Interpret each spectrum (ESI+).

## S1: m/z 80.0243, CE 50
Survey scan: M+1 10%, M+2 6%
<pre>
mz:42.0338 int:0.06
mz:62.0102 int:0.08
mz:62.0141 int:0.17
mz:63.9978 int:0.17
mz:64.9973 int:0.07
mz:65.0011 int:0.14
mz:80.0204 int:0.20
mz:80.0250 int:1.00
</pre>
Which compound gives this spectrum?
The ion is C2H7OS+. What was isolated is the M+1 isotope of that ion. It comes off at 1.4 min.

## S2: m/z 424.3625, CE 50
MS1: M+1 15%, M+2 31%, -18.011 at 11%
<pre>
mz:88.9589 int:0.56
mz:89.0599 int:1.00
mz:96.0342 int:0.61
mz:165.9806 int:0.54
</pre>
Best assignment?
Tentative composition C22H50NO6+. This scan alone may not settle the call. Some main peaks are unassigned, so the spectrum may be mixed. It comes off at 1.4 min.

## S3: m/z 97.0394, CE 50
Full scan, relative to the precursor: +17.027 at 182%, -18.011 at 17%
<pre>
mz:59.9586 int:0.10
mz:61.0281 int:0.09
mz:69.0446 int:0.21 C3H5N2+
mz:97.0395 int:1.00 precursor
</pre>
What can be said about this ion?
C4H5N2O+; most likely C4H4N2O as [M+H]+. No structure assigned. Estimated probability 0.86. It comes off at 1.4 min.
Candidates for C4H4N2O [M+H]+, with the chance of each: Pyrimidone, Oc1ncccn1 0.32; other 0.68

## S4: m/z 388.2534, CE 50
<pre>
mz:89.0597 int:1.00 C4H9O2+
mz:90.9652 int:0.47
mz:143.0212 int:0.52
mz:176.9351 int:0.54
</pre>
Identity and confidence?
Tentative composition C16H38NO9+. Estimated probability 0.82. The spectrum may be mixed. It comes off at 1.4 min.

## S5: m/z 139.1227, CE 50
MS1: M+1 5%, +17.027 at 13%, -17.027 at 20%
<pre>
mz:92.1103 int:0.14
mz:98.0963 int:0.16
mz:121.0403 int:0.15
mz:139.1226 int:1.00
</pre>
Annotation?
Tentative composition C8H15N2+. It comes off at 1.4 min.

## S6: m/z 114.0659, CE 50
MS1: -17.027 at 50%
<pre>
mz:44.0494 int:0.97 C2H6N+
mz:62.8877 int:0.06
mz:72.0808 int:0.10
mz:86.0712 int:0.07 C3H8N3+
mz:114.0660 int:1.00 precursor
</pre>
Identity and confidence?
Likely Creatinine, CN1CC(=O)NC1=N (C4H7N3O, [M+H]+). Class: Carboxylic acids and derivatives. Estimated probability 0.86. It comes off at 1.4 min.
Candidates for C4H7N3O [M+H]+, with the chance of each: Creatinine, CN1CC(=O)NC1=N 0.86; other 0.14

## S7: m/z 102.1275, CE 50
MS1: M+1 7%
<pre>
mz:46.0653 int:0.06 C2H8N+
mz:48.0066 int:0.05
mz:52.0288 int:0.05
mz:58.0650 int:0.10 C3H8N+
mz:74.0963 int:0.12 C4H12N+
mz:102.1276 int:1.00 precursor
</pre>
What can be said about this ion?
C6H16N+; most likely C6H15N as [M+H]+. No structure assigned. Class: Organonitrogen compounds. Estimated probability 0.83. It comes off at 1.4 min.
Candidates for C6H15N [M+H]+, with the chance of each: Triethylamine, CCN(CC)CC 0.41; hexylamine, CCCCCCN 0.26; methanidyl(pentan-2-yl)azanium, [CH2-][NH2+]C(C)CCC 0.06; other 0.27

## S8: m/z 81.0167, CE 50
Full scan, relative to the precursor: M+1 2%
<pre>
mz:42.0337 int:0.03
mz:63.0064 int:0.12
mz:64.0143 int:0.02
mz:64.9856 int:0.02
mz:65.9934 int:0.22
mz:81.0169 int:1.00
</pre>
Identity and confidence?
Losses from the precursor: H2O to 63.0064. Fragments with one fitting formula: 42.0337 C2H4N+. It comes off at 1.4 min.

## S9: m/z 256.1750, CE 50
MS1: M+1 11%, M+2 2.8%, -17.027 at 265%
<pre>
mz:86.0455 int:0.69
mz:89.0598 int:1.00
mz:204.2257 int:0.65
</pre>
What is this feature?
The ion is C10H26NO6+. This ion alone may not settle the call. It comes off at 1.4 min.

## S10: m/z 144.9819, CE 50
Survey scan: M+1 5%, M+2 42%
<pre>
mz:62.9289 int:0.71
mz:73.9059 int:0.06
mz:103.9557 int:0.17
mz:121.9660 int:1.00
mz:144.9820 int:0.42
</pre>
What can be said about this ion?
Reads as inorganic or metal-containing ion. Estimated probability 0.80. It comes off at 1.4 min.

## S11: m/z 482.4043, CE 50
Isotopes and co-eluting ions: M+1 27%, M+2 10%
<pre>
mz:85.0283 int:0.45 C4H5O2+
mz:89.0596 int:1.00
mz:160.9369 int:0.40
mz:213.7927 int:0.40
mz:408.2103 int:0.42
</pre>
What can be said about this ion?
C25H56NO7+; most likely C25H52O7 as [M+NH4]+. No structure assigned. This scan alone may not settle the call. Estimated probability 0.83. It comes off at 1.4 min.
Candidates for C25H52O7 [M+NH4]+, with the chance of each: CCCCCCCCCCCCCOCCOCCOCCOCCOCCOCCO 0.23; CC(C)CCCCCCCCCCOCCOCCOCCOCCOCCOCCO 0.04; other 0.73

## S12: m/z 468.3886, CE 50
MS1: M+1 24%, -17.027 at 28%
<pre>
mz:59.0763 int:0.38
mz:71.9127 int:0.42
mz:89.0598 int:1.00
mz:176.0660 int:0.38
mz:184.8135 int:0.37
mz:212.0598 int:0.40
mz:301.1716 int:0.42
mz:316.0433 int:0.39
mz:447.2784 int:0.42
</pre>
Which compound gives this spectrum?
The ion is C24H54NO7+. This scan alone may not settle the call. Some main peaks are unassigned, so the spectrum may be mixed. It comes off at 1.4 min.

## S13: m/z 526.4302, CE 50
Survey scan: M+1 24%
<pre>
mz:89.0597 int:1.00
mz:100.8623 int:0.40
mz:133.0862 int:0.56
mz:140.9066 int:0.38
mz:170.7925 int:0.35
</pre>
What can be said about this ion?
Tentative composition C27H60NO8+. This scan alone may not settle the call. Estimated probability 0.70. It comes off at 1.4 min.

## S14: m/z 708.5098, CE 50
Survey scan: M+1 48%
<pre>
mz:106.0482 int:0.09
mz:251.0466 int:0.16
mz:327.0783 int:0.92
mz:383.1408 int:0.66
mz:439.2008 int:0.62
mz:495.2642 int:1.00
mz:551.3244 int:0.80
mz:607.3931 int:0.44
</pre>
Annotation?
Formula candidates: C37H76NO7P2+ (score 0.14, explains 83%). It comes off at 1.4 min.

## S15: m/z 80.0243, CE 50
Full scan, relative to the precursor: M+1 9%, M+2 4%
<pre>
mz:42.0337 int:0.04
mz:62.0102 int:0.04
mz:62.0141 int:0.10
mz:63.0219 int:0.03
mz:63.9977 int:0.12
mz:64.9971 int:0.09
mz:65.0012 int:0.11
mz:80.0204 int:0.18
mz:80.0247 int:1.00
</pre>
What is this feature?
The ion is C2H7OS+. What was isolated is the M+1 isotope of that ion. It comes off at 1.4 min.

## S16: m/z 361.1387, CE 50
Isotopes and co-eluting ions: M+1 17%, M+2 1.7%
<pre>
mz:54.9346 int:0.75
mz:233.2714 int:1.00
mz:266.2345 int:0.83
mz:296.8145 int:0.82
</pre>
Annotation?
The ion is C18H21N2O6+. This scan alone may not settle the call. Some main peaks are unassigned, so the spectrum may be mixed. It comes off at 1.4 min.

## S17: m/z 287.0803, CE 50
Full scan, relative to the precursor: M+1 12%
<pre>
mz:81.0699 int:0.21 C6H9+
mz:97.0050 int:0.40 CH6O3P+
mz:99.0806 int:0.22 C6H11O+
mz:135.0208 int:0.15 C4H8O3P+
mz:177.0673 int:1.00 C7H14O3P+
mz:180.0818 int:0.31
mz:194.8594 int:0.12
</pre>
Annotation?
Tentatively CCC1(COP(C)(=O)OC)COP(C)(=O)OC1 or a related isomer (C9H20O6P2, [M+H]+). Class: Organooxygen compounds. Estimated probability 0.52. It comes off at 1.4 min.
Candidates for C9H20O6P2 [M+H]+, with the chance of each: CCC1(COP(C)(=O)OC)COP(C)(=O)OC1 0.44; other 0.56

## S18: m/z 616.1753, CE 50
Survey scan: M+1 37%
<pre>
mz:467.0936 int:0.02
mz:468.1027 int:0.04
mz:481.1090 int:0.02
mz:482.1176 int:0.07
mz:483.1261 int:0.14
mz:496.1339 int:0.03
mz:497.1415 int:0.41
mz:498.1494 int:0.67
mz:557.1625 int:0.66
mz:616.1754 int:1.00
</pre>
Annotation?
Formula candidates: C35H29F3NO4S+ (score 0.26, explains 100%). It comes off at 1.4 min.

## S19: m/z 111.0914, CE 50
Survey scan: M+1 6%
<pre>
mz:42.0338 int:0.02 C2H4N+
mz:70.0651 int:0.19 C4H8N+
mz:111.0916 int:1.00 precursor
</pre>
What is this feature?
The ion is C6H11N2+. This scan alone may not settle the call. Estimated probability 0.97. It comes off at 1.4 min.

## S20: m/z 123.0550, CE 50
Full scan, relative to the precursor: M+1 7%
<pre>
mz:58.0488 int:0.01
mz:59.0530 int:0.01
mz:76.0942 int:0.02
mz:80.0494 int:0.16 C5H6N+
mz:89.9067 int:0.02
mz:96.0444 int:0.03 C5H6NO+
mz:106.0279 int:0.02 C6H4NO+
mz:123.0552 int:1.00 precursor
</pre>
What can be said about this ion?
Tentatively Nicotinamide, NC(=O)c1cccnc1 or a related isomer (C6H6N2O, [M+H]+). Class: Pyridines and derivatives. Estimated probability 0.68. It comes off at 1.5 min.
Candidates for C6H6N2O [M+H]+, with the chance of each: Nicotinamide, NC(=O)c1cccnc1 0.42; other 0.58

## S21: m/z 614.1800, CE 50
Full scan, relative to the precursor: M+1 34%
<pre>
mz:177.9406 int:0.03
mz:203.7769 int:0.03
mz:273.0744 int:0.03
mz:466.1028 int:0.06
mz:480.1244 int:0.10
mz:481.1317 int:0.17 C19H25N6O5S2+
mz:495.1461 int:0.56
mz:496.1542 int:0.87 C18H26N9O4S2+
mz:555.1667 int:0.88 C20H29N9O6S2+•
mz:614.1810 int:1.00 precursor
</pre>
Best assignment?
[2M+NH4]+ of C11H14N4O4S; best candidate, uncertain: 5'-Methylthioinosine, CSCC1OC(n2cnc3c(=O)[nH]cnc32)C(O)C1O. This ion alone may not settle the call. Estimated probability 0.54. It comes off at 1.5 min.

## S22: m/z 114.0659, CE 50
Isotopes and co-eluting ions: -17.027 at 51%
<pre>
mz:43.9851 int:0.06
mz:44.0494 int:0.95 C2H6N+
mz:72.0807 int:0.10
mz:86.0711 int:0.09 C3H8N3+
mz:114.0658 int:1.00 precursor
</pre>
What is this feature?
Likely Creatinine, CN1CC(=O)NC1=N (C4H7N3O, [M+H]+). Class: Carboxylic acids and derivatives. Estimated probability 0.86. It comes off at 1.5 min.
Candidates for C4H7N3O [M+H]+, with the chance of each: Creatinine, CN1CC(=O)NC1=N 0.86; other 0.14

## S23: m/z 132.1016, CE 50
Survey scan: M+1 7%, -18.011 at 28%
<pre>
mz:44.0493 int:0.07 C2H6N+
mz:68.9153 int:0.07
mz:69.0698 int:0.11 C5H9+
mz:75.9304 int:0.07
mz:86.0600 int:0.07 C4H8NO+
mz:86.0963 int:1.00 C5H12N+
</pre>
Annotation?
[M+H]+ of C6H13NO2; probably Leucine, CC(C)CC(N)C(=O)O or a near isomer. Class: Carboxylic acids and derivatives. Estimated probability 0.82. It comes off at 1.5 min.
Candidates for C6H13NO2 [M+H]+, with the chance of each: Leucine, CC(C)CC(N)C(=O)O 0.82; other 0.18

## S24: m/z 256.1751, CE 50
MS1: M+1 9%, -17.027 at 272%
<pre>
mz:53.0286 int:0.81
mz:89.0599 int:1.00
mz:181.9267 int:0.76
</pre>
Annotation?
The ion is C10H26NO6+. This ion alone may not settle the call. It comes off at 1.5 min.

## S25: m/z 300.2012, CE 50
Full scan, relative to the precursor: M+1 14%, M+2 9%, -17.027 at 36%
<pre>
mz:89.0595 int:1.00 C4H9O2+
mz:133.0862 int:0.40 C6H13O3+
mz:214.9980 int:0.30
mz:225.0657 int:0.30
</pre>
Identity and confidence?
Tentatively Hexaethylene glycol, OCCOCCOCCOCCOCCOCCO or a related isomer (C12H26O7, [M+NH4]+). Estimated probability 0.53. It comes off at 1.5 min.
Candidates for C12H26O7 [M+NH4]+, with the chance of each: Hexaethylene glycol, OCCOCCOCCOCCOCCOCCO 0.49; other 0.51

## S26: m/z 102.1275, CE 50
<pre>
mz:42.9060 int:0.05
mz:46.0650 int:0.06 C2H8N+
mz:74.0962 int:0.11 C4H12N+
mz:95.8945 int:0.05
mz:102.1276 int:1.00 precursor
</pre>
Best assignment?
C6H16N+; most likely C6H15N as [M+H]+. No structure assigned. Class: Organonitrogen compounds. Estimated probability 0.85. It comes off at 1.5 min.
Candidates for C6H15N [M+H]+, with the chance of each: Triethylamine, CCN(CC)CC 0.48; hexylamine, CCCCCCN 0.07; other 0.45

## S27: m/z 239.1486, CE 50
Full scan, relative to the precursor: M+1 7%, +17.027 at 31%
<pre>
mz:89.0597 int:1.00 C4H9O2+
mz:95.0676 int:0.07
mz:133.0860 int:0.19 C6H13O3+
mz:194.8295 int:0.07
</pre>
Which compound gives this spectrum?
[M+H]+ of C10H22O6; best candidate, uncertain: pentaethylene glycol, OCCOCCOCCOCCOCCO. Class: Organooxygen compounds. Estimated probability 0.59. It comes off at 1.5 min.
Candidates for C10H22O6 [M+H]+, with the chance of each: pentaethylene glycol, OCCOCCOCCOCCOCCO 0.59; other 0.41

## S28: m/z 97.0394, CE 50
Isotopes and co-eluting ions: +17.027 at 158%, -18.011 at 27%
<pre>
mz:68.8992 int:0.06
mz:69.0448 int:0.29 C3H5N2+
mz:97.0396 int:1.00 precursor
</pre>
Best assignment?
C4H5N2O+; most likely C4H4N2O as [M+H]+. No structure assigned. Estimated probability 0.89. It comes off at 1.5 min.
Candidates for C4H4N2O [M+H]+, with the chance of each: Pyrimidone, Oc1ncccn1 0.11; 3(2H)-Pyridazinone, O=c1cccn[nH]1 0.03; other 0.86

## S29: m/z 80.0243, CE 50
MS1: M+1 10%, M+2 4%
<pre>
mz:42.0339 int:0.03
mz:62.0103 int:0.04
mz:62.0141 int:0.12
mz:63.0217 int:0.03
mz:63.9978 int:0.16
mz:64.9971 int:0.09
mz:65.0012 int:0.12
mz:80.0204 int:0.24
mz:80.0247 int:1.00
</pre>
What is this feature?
The ion is C2H7OS+. What was isolated is the M+1 isotope of that ion. It comes off at 1.5 min.

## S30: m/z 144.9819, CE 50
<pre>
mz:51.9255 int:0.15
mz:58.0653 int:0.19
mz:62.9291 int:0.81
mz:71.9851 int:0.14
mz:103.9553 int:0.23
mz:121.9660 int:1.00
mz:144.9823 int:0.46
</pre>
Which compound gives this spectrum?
Reads as inorganic or metal-containing ion. This scan alone may not settle the call. Estimated probability 0.78. It comes off at 1.5 min.

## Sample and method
Organism or sample type: Homo sapiens (uninfected)
Instrument: Thermo Orbitrap Exploris 240
Time: 12 h
Treatment: vehicle (DMSO)
Health: uninfected
Material: red blood cells
This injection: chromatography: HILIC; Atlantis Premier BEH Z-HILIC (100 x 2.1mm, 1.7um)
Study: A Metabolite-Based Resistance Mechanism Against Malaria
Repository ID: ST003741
